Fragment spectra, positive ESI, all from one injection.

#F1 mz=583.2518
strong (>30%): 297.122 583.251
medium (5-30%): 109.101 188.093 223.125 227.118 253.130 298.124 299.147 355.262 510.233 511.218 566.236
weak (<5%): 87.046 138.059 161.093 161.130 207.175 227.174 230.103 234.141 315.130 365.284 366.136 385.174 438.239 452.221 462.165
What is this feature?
Best ion formula, uncertain: C33H35N4O6+. Estimated probability 0.84. It comes off at 5.5 min.
Assigned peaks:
  583.251 C33H35N4O6+ precursor
  511.218 C31H31N2O5+ loss of C2H4N2O
  510.233 C31H32N3O4+ loss of C2H3NO2
  452.221 C30H30NO3+ loss of C3H5N3O3
  315.130 C12H19N4O6+
  297.122 C17H17N2O3+
  253.130 C11H17N4O3+
  227.174 C12H23N2O2+
  227.118 C14H15N2O+
  188.093 C8H14NO4+
  161.130 C7H17N2O2+
  161.093 C6H13N2O3+
  109.101 C8H13+

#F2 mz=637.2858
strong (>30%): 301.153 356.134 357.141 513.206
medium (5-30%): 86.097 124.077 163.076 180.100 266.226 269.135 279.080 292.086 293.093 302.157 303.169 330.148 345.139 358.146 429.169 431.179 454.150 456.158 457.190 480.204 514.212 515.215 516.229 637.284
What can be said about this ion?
By mass alone: 124.077 C7H10NO+, 86.097 C5H12N+. Formula: undetermined. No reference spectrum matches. It comes off at 5.5 min.

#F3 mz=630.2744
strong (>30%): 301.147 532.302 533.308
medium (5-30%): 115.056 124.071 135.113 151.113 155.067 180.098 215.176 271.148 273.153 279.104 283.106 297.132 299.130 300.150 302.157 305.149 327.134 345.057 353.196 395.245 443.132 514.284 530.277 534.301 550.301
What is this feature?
Losses from the precursor: H3PO4 to 532.302. By mass alone: 151.113 C10H15O+. Formula: undetermined. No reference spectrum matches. It comes off at 5.5 min.

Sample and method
Organisms in the study include: Homo sapiens, Bacteria
Mass spectrometer: Orbitrap Fusion
Preparation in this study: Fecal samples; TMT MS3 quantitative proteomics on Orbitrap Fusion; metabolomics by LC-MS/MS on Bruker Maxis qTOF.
Title: UC Severity Multiomics MSV000082094
Tags: Ulcerative Colitis, Metaproteomics, Quantitative Proteomics
